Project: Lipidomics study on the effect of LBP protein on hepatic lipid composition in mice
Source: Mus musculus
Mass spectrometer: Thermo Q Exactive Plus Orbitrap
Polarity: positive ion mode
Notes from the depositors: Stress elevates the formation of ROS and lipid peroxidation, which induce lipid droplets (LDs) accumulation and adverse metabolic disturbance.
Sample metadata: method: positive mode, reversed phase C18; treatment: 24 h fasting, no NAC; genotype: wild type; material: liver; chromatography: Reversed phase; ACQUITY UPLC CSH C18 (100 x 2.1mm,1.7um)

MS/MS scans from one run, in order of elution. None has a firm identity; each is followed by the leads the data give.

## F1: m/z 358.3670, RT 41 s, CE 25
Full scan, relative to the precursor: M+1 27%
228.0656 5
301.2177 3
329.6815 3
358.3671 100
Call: Tentative composition C22H48NO2+.

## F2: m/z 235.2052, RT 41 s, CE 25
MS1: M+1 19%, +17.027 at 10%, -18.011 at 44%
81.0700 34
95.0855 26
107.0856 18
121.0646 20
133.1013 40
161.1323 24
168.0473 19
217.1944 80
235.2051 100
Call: Composition C16H27O+; not identified further. (p = 0.98).
Fragment ions: m/z 81.0700 C6H9+ | m/z 95.0855 C7H11+ | m/z 107.0856 C8H11+ | m/z 121.0646 C8H9O+ | m/z 133.1013 C10H13+ | m/z 161.1323 C12H17+ loss of C4H10O | m/z 235.2051 precursor

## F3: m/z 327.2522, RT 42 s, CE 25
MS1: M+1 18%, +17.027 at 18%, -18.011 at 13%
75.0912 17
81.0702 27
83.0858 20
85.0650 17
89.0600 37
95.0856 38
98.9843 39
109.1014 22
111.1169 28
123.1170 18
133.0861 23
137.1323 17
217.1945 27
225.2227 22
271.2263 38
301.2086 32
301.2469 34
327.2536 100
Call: Tentative composition C19H35O4+. (p = 0.62).
Fragment ions: m/z 81.0702 C6H9+ | m/z 83.0858 C6H11+ | m/z 85.0650 C5H9O+ | m/z 95.0856 C7H11+ | m/z 109.1014 C8H13+ | m/z 111.1169 C8H15+ | m/z 123.1170 C9H15+ | m/z 137.1323 C10H17+ | m/z 217.1945 C16H25+ | m/z 225.2227 C15H29O+ | m/z 271.2263 C16H31O3+ loss of C3H4O | m/z 327.2536 precursor
